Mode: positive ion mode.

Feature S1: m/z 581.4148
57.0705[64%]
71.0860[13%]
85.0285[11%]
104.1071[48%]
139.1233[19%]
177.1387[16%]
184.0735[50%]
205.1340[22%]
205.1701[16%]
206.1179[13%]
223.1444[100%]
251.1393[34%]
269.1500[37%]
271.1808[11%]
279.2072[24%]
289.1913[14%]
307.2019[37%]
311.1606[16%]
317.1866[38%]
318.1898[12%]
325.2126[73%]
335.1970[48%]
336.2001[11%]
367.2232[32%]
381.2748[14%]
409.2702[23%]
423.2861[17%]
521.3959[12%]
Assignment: Small ions: 139.1233 C8H15N2+, 104.1071 C5H14NO+, 85.0285 C4H5O2+, 71.0860 C5H11+, 57.0705 C4H9+. Often a marker: 104.1071 (choline); isomers are possible. RT = 407 s

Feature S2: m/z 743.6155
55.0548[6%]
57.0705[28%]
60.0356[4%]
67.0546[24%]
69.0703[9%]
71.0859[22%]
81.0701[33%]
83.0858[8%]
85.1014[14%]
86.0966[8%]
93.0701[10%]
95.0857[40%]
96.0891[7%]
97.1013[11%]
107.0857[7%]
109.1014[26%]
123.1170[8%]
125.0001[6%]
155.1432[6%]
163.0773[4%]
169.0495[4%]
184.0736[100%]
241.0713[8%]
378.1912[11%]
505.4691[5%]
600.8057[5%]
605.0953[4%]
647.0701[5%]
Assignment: Small ions: 155.1432 C10H19O+, 123.1170 C9H15+, 109.1014 C8H13+, 107.0857 C8H11+, 97.1013 C7H13+, 95.0857 C7H11+, 93.0701 C7H9+, 86.0966 C5H12N+, 85.1014 C6H13+, 83.0858 C6H11+, 81.0701 C6H9+, 71.0859 C5H11+, 69.0703 C5H9+, 67.0546 C5H7+, 57.0705 C4H9+, 55.0548 C4H7+. RT = 373 s

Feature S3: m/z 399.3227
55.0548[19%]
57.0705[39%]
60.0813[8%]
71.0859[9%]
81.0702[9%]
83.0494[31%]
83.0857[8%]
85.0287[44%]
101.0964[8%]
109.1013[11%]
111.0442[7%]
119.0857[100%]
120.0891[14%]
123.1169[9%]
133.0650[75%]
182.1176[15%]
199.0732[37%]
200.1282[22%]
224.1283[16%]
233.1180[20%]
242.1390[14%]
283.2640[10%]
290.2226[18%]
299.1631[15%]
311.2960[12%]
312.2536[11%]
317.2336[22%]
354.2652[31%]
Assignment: Best ion formula, uncertain: C22H43N2O4+. This spectrum alone may not be enough to confirm it. RT = 317 s.
Peak formulas, by exact mass: m/z 354.2652 C20H36NO4+ (loss of C2H7N); m/z 312.2536 C18H34NO3+ (loss of C4H9NO); m/z 311.2960 C20H39O2+ (loss of C2H4N2O2); m/z 283.2640 C18H35O2+ (loss of C4H8N2O2); m/z 242.1390 C12H20NO4+ (loss of C10H23N); m/z 200.1282 C10H18NO3+ (loss of C12H25NO); m/z 182.1176 C10H16NO2+; m/z 133.0650 C9H9O+; m/z 123.1169 C9H15+; m/z 119.0857 C9H11+; m/z 111.0442 C6H7O2+; m/z 109.1013 C8H13+; m/z 101.0964 C6H13O+; m/z 85.0287 C4H5O2+; m/z 83.0857 C6H11+; m/z 83.0494 C5H7O+; m/z 81.0702 C6H9+; m/z 71.0859 C5H11+; m/z 60.0813 C3H10N+; m/z 57.0705 C4H9+; m/z 55.0548 C4H7+

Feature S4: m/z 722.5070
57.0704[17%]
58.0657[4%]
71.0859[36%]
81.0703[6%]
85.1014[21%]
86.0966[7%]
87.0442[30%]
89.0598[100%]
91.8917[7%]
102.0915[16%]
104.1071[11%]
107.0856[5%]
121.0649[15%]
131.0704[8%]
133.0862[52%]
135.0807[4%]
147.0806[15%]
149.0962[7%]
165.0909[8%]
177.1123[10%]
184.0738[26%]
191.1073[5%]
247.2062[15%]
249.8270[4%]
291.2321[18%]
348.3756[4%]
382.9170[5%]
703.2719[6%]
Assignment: [M+NH4]+ of C37H68O12; a weak lead is CCCCCCCCCc1ccc(OCCOCCOCCOCCOCCOCCOCCOCCOCCOCCOCCO)cc1 or something close to it. Likely class: Phenol ethers. RT = 332 s.
Peak formulas, by exact mass: m/z 291.2321 C19H31O2+; m/z 247.2062 C17H27O+; m/z 191.1073 C12H15O2+; m/z 184.0738 C9H12O4+•; m/z 177.1123 C8H17O4+; m/z 165.0909 C10H13O2+; m/z 149.0962 C10H13O+; m/z 147.0806 C10H11O+; m/z 133.0862 C6H13O3+; m/z 131.0704 C6H11O3+; m/z 121.0649 C8H9O+; m/z 107.0856 C8H11+; m/z 89.0598 C4H9O2+; m/z 87.0442 C4H7O2+; m/z 85.1014 C6H13+; m/z 81.0703 C6H9+; m/z 71.0859 C5H11+; m/z 57.0704 C4H9+
Candidates for C37H68O12 [M+NH4]+, with the chance of each: CCCCCCCCCc1ccc(OCCOCCOCCOCCOCCOCCOCCOCCOCCOCCOCCO)cc1, p=37%; CCCCCCC(C)(C)c1ccc(OCCOCCOCCOCCOCCOCCOCCOCCOCCOCCOCCO)cc1, p=11%; CCC(C)CCC(CC)c1ccc(OCCOCCOCCOCCOCCOCCOCCOCCOCCOCCOCCO)cc1, p=6%; other, p=46%

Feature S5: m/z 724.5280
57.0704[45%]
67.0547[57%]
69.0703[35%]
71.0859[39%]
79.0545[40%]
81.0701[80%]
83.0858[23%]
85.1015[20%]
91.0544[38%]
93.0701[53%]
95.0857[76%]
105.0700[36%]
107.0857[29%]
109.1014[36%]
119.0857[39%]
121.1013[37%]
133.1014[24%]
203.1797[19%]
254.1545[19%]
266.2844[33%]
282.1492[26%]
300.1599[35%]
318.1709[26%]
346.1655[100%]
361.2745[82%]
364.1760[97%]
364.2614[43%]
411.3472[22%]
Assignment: The ion is C41H75NO7P+. Likely class: Glycerophospholipids. RT = 414 s.
Peak formulas, by exact mass: m/z 411.3472 C25H47O4+; m/z 364.2614 C18H39NO4P+; m/z 361.2745 C23H37O3+; m/z 318.1709 C18H24NO4+; m/z 300.1599 C18H22NO3+; m/z 282.1492 C18H20NO2+; m/z 266.2844 C18H36N+; m/z 254.1545 C17H20NO+; m/z 203.1797 C15H23+; m/z 133.1014 C10H13+; m/z 121.1013 C9H13+; m/z 119.0857 C9H11+; m/z 109.1014 C8H13+; m/z 107.0857 C8H11+; m/z 105.0700 C8H9+; m/z 95.0857 C7H11+; m/z 93.0701 C7H9+; m/z 91.0544 C7H7+; m/z 85.1015 C6H13+; m/z 83.0858 C6H11+; m/z 81.0701 C6H9+; m/z 79.0545 C6H7+; m/z 71.0859 C5H11+; m/z 69.0703 C5H9+; m/z 67.0547 C5H7+; m/z 57.0704 C4H9+

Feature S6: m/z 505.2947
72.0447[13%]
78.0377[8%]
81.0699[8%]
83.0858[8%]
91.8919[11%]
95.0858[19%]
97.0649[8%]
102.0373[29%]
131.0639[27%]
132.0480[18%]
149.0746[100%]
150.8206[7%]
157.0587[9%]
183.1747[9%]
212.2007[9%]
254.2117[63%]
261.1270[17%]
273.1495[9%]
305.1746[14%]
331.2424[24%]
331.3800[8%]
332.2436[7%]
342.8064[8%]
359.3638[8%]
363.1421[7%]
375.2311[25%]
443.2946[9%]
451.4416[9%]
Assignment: Best ion formula, uncertain: C24H45N2O7S+. RT = 284 s.
Peak formulas, by exact mass: m/z 443.2946 C23H43N2O4S+ (loss of CH2O3); m/z 375.2311 C18H35N2O4S+ (loss of C6H10O3); m/z 331.2424 C17H35N2O2S+ (loss of C7H10O5); m/z 273.1495 C17H21O3+; m/z 254.2117 C15H28NO2+; m/z 212.2007 C13H26NO+; m/z 183.1747 C12H23O+; m/z 149.0746 C5H13N2OS+; m/z 132.0480 C5H10NOS+; m/z 131.0639 C5H11N2S+; m/z 102.0373 C4H8NS+; m/z 97.0649 C6H9O+; m/z 95.0858 C7H11+; m/z 83.0858 C6H11+; m/z 81.0699 C6H9+; m/z 78.0377 C2H8NS+; m/z 72.0447 C3H6NO+
Candidates for C24H44N2O7S [M+H]+, with the chance of each: CC(C)(CO)C(O)C(=O)NCCC(=O)NCCSC(=O)CCCCCCCCCCCC(=O)O (in silico), p=11%; other, p=89%

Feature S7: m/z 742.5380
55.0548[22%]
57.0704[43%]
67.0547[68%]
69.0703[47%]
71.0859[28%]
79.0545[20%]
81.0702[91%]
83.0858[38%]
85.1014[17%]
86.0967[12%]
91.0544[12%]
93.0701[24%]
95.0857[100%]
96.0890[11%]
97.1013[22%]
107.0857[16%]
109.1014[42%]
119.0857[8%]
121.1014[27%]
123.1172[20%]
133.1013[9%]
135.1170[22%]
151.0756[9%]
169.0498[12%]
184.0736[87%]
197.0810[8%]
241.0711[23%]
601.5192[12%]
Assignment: Best ion formula, uncertain: C41H77NO8P+. RT = 400 s.
Peak formulas, by exact mass: m/z 601.5192 C39H69O4+ (loss of C2H8NO4P); m/z 197.0810 C10H13O4+; m/z 184.0736 C5H15NO4P+; m/z 169.0498 C8H9O4+; m/z 151.0756 C9H11O2+; m/z 135.1170 C10H15+; m/z 133.1013 C10H13+; m/z 123.1172 C9H15+; m/z 121.1014 C9H13+; m/z 119.0857 C9H11+; m/z 109.1014 C8H13+; m/z 107.0857 C8H11+; m/z 97.1013 C7H13+; m/z 95.0857 C7H11+; m/z 93.0701 C7H9+; m/z 91.0544 C7H7+; m/z 86.0967 C5H12N+; m/z 85.1014 C6H13+; m/z 83.0858 C6H11+; m/z 81.0702 C6H9+; m/z 79.0545 C6H7+; m/z 71.0859 C5H11+; m/z 69.0703 C5H9+; m/z 67.0547 C5H7+; m/z 57.0704 C4H9+; m/z 55.0548 C4H7+

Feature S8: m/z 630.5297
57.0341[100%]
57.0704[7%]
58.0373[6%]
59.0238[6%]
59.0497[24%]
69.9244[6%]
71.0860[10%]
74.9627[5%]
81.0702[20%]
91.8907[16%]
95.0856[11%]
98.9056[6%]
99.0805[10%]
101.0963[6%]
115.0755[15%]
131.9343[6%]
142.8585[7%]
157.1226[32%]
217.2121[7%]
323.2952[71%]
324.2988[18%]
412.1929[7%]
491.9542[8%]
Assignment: Small ions: 157.1226 C9H17O2+, 115.0755 C6H11O2+, 101.0963 C6H13O+, 99.0805 C6H11O+, 95.0856 C7H11+, 81.0702 C6H9+, 71.0860 C5H11+, 59.0497 C3H7O+, 57.0704 C4H9+. RT = 484 s

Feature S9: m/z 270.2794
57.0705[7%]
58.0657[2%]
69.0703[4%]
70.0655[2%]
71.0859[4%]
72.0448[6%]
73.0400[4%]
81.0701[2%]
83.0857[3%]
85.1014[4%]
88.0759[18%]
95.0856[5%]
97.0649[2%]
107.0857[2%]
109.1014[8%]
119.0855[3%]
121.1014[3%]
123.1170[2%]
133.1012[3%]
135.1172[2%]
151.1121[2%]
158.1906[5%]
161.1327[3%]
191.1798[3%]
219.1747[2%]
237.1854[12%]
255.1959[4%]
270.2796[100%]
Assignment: Best ion formula, uncertain: C17H36NO+. RT = 263 s.
Peak formulas, by exact mass: m/z 270.2796 precursor; m/z 158.1906 C10H24N+ (loss of C7H12O); m/z 135.1172 C10H15+ (loss of C7H21NO); m/z 123.1170 C9H15+ (loss of C8H21NO); m/z 121.1014 C9H13+ (loss of C8H23NO); m/z 109.1014 C8H13+ (loss of C9H23NO); m/z 107.0857 C8H11+ (loss of C9H25NO); m/z 97.0649 C6H9O+ (loss of C11H27N); m/z 95.0856 C7H11+ (loss of C10H25NO); m/z 88.0759 C4H10NO+ (loss of C13H26); m/z 85.1014 C6H13+ (loss of C11H23NO); m/z 83.0857 C6H11+ (loss of C11H25NO); m/z 81.0701 C6H9+ (loss of C11H27NO); m/z 72.0448 C3H6NO+ (loss of C14H30); m/z 71.0859 C5H11+ (loss of C12H25NO); m/z 70.0655 C4H8N+; m/z 69.0703 C5H9+; m/z 58.0657 C3H8N+; m/z 57.0705 C4H9+

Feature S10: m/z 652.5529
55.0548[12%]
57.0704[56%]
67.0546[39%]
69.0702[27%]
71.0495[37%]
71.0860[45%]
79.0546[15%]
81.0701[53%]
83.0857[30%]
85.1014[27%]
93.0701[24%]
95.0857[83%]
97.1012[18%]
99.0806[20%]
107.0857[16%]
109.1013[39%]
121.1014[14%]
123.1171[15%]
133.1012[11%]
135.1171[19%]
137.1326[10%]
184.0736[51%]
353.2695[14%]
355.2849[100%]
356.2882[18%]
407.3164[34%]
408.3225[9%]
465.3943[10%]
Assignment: Formula candidates: C39H74NO6+ 0.70. The first would be C39H70O6 as [M+NH4]+. If C39H74NO6+: main product ions: 465.3943 C29H53O4+, 407.3164 C25H43O4+, 355.2849 C21H39O4+, 353.2695 C21H37O4+, 137.1326 C10H17+, 135.1171 C10H15+, 133.1012 C10H13+, 123.1171 C9H15+, 121.1014 C9H13+, 109.1013 C8H13+, 107.0857 C8H11+, 99.0806 C6H11O+, 97.1012 C7H13+, 95.0857 C7H11+, 93.0701 C7H9+, 85.1014 C6H13+, 83.0857 C6H11+, 81.0701 C6H9+, 79.0546 C6H7+, 71.0860 C5H11+, 71.0495 C4H7O+, 69.0702 C5H9+, 67.0546 C5H7+, 57.0704 C4H9+, 55.0548 C4H7+. RT = 492 s

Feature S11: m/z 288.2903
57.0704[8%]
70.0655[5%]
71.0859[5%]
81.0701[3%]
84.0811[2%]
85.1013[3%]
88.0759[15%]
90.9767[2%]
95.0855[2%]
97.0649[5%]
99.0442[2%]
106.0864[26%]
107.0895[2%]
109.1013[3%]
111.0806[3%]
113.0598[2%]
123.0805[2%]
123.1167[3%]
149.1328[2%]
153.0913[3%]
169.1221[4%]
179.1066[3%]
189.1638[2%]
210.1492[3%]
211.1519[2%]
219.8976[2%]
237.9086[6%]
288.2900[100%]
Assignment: Best ion formula, uncertain: C17H38NO2+. RT = 224 s.
Peak formulas, by exact mass: m/z 288.2900 precursor; m/z 149.1328 C11H17+ (loss of C6H21NO2); m/z 123.1167 C9H15+ (loss of C8H23NO2); m/z 111.0806 C7H11O+ (loss of C10H27NO); m/z 109.1013 C8H13+ (loss of C9H25NO2); m/z 106.0864 C4H12NO2+ (loss of C13H26); m/z 97.0649 C6H9O+ (loss of C11H29NO); m/z 95.0855 C7H11+ (loss of C10H27NO2); m/z 88.0759 C4H10NO+; m/z 85.1013 C6H13+; m/z 84.0811 C5H10N+; m/z 81.0701 C6H9+; m/z 71.0859 C5H11+; m/z 70.0655 C4H8N+; m/z 57.0704 C4H9+
Candidates for C17H34O2 [M+NH4]+, with the chance of each: Methyl hexadecanoate, CCCCCCCCCCCCCCCC(=O)OC, p=30%; FA 17:0, CCCCCCCCCCCCCCCCC(=O)O, p=9%; other, p=61%

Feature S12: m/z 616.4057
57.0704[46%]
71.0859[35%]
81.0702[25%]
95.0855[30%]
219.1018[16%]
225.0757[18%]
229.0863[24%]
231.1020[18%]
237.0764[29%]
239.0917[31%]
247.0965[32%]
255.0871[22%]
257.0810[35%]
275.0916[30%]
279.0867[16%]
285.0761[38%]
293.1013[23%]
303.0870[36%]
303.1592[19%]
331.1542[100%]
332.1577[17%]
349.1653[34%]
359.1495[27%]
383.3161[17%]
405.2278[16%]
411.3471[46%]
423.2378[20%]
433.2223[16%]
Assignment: Small ions: 95.0855 C7H11+, 81.0702 C6H9+, 71.0859 C5H11+, 57.0704 C4H9+. RT = 407 s

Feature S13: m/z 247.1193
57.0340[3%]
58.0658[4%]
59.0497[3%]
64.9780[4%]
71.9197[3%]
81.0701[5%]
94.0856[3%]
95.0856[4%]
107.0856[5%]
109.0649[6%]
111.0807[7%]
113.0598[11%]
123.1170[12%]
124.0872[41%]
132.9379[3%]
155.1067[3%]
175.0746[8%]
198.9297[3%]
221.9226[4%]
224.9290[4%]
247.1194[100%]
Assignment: Best ion formula, uncertain: C12H15N4O2+. RT = 186 s.
Peak formulas, by exact mass: m/z 247.1194 precursor; m/z 175.0746 C9H9N3O+•; m/z 124.0872 C6H10N3+ (loss of C6H5NO2); m/z 123.1170 C9H15+ (loss of C3N4O2); m/z 113.0598 C6H9O2+ (loss of C6H6N4); m/z 111.0807 C7H11O+ (loss of C5H4N4O); m/z 109.0649 C7H9O+ (loss of C5H6N4O); m/z 107.0856 C8H11+ (loss of C4H4N4O2); m/z 95.0856 C7H11+ (loss of C5H4N4O2); m/z 81.0701 C6H9+ (loss of C6H6N4O2); m/z 59.0497 C3H7O+ (loss of C9H8N4O); m/z 58.0658 C3H8N+ (loss of C9H7N3O2); m/z 57.0340 C3H5O+ (loss of C9H10N4O)

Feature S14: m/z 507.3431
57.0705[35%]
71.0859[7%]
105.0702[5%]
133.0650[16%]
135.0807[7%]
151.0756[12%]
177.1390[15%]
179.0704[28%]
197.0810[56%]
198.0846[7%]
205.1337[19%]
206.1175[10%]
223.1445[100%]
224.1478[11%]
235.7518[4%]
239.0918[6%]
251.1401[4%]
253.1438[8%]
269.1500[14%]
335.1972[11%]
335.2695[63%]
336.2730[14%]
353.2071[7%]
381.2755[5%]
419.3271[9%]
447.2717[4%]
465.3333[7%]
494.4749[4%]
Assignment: Formula candidates: C28H47N2O6+ 0.58. If C28H47N2O6+: assigned ions: 465.3333 C26H45N2O5+, 419.3271 C25H43N2O3+, 381.2755 C21H37N2O4+, 353.2071 C18H29N2O5+, 335.2695 C20H35N2O2+, 335.1972 C18H27N2O4+, 269.1500 C13H21N2O4+, 253.1438 C14H21O4+, 251.1401 C13H19N2O3+, 239.0918 C12H15O5+, 223.1445 C12H19N2O2+, 206.1175 C12H16NO2+, 205.1337 C12H17N2O+, 197.0810 C10H13O4+, 179.0704 C10H11O3+, 177.1390 C11H17N2+, 151.0756 C9H11O2+, 135.0807 C9H11O+, 133.0650 C9H9O+, 105.0702 C8H9+, 71.0859 C5H11+, 57.0705 C4H9+. RT = 392 s

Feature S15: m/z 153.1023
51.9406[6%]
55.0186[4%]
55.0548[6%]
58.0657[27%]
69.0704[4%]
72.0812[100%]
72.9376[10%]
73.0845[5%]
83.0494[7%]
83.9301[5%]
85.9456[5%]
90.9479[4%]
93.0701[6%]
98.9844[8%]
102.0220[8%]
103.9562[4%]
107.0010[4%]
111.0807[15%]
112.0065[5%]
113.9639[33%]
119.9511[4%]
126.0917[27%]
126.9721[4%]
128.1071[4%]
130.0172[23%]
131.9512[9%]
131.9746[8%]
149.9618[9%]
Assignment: Tentatively Levetiracetam, CCC(C(N)=O)N1CCCC1=O (C8H14N2O2, [M+H-H2O]+). RT = 40 s.
Peak formulas, by exact mass: m/z 126.0917 C7H12NO+ (loss of HCN); m/z 111.0807 C7H11O+ (loss of CH2N2); m/z 93.0701 C7H9+ (loss of CH4N2O); m/z 83.0494 C5H7O+ (loss of C3H6N2); m/z 72.0812 C4H10N+ (loss of C4H3NO); m/z 58.0657 C3H8N+ (loss of C5H5NO); m/z 55.0548 C4H7+ (loss of C4H6N2O); m/z 55.0186 C3H3O+ (loss of C5H10N2)
Candidates for C8H14N2O2 [M+H-H2O]+, with the chance of each: Levetiracetam, CCC(C(N)=O)N1CCCC1=O, p=54%; other, p=46%

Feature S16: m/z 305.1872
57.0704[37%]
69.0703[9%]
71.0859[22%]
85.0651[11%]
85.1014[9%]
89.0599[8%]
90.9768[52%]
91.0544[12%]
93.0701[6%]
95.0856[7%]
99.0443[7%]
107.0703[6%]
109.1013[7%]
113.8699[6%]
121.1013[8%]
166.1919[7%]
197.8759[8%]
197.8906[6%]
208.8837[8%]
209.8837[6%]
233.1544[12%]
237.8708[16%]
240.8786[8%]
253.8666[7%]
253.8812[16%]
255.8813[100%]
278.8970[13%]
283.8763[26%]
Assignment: Small ions: 121.1013 C9H13+, 109.1013 C8H13+, 107.0703 C4H11O3+, 99.0443 C5H7O2+, 95.0856 C7H11+, 93.0701 C7H9+, 91.0544 C7H7+, 89.0599 C4H9O2+, 85.1014 C6H13+, 85.0651 C5H9O+, 71.0859 C5H11+, 69.0703 C5H9+, 57.0704 C4H9+. RT = 307 s

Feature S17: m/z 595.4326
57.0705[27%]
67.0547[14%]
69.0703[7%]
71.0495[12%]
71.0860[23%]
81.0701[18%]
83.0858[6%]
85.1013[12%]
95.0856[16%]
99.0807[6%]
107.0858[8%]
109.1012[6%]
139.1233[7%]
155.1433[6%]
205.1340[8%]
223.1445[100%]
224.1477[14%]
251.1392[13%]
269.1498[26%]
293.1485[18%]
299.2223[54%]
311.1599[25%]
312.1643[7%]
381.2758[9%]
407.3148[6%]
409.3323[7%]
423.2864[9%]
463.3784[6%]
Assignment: Best ion formula, uncertain: C33H59N2O7+. RT = 419 s.
Peak formulas, by exact mass: m/z 463.3784 C29H51O4+ (loss of C4H8N2O3); m/z 423.2864 C23H39N2O5+ (loss of C10H20O2); m/z 409.3323 C25H45O4+ (loss of C8H14N2O3); m/z 381.2758 C21H37N2O4+; m/z 311.1599 C15H23N2O5+; m/z 299.2223 C17H31O4+; m/z 269.1498 C13H21N2O4+; m/z 251.1392 C13H19N2O3+; m/z 223.1445 C12H19N2O2+; m/z 205.1340 C12H17N2O+; m/z 155.1433 C10H19O+; m/z 139.1233 C8H15N2+; m/z 109.1012 C8H13+; m/z 107.0858 C8H11+; m/z 99.0807 C6H11O+; m/z 95.0856 C7H11+; m/z 85.1013 C6H13+; m/z 83.0858 C6H11+; m/z 81.0701 C6H9+; m/z 71.0860 C5H11+; m/z 71.0495 C4H7O+; m/z 69.0703 C5H9+; m/z 67.0547 C5H7+; m/z 57.0705 C4H9+

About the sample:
Sample origin: Mus musculus
Instrument: Q Exactive
Method: C18 positive mode DDA Q Exactive
Dataset: Maternal Infant Mouse Antibiotics
